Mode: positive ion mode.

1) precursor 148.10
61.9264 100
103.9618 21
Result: Likely inorganic or metal-containing ion. A better scan would help confirm this. Observed at 9.6 min.

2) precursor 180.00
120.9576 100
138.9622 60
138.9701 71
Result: Likely inorganic or metal-containing ion. Observed at 9.6 min.

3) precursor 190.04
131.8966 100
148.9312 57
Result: Likely inorganic or metal-containing ion. A better scan would help confirm this. Observed at 9.7 min.

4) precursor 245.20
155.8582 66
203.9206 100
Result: Likely inorganic or metal-containing ion. A better scan would help confirm this. Observed at 9.7 min.

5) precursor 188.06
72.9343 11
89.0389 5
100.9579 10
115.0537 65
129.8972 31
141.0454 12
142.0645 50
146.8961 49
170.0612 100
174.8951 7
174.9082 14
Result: Likely inorganic or metal-containing ion. A better scan would help confirm this. Observed at 9.7 min.

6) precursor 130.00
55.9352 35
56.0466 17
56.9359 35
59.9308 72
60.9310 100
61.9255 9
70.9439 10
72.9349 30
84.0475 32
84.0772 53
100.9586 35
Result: Likely inorganic or metal-containing ion. A better scan would help confirm this. Observed at 9.6 min.

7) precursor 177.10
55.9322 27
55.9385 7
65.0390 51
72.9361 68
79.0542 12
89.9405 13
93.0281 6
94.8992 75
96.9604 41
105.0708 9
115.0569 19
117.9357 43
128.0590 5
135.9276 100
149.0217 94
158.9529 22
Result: Likely inorganic or metal-containing ion. A better scan would help confirm this. Observed at 9.6 min.

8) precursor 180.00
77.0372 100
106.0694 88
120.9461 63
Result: Likely inorganic or metal-containing ion. A better scan would help confirm this. Observed at 9.7 min.

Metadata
Mass spectrometer: ABI Sciex 5600 TripleTOF
Run type: standard
Sample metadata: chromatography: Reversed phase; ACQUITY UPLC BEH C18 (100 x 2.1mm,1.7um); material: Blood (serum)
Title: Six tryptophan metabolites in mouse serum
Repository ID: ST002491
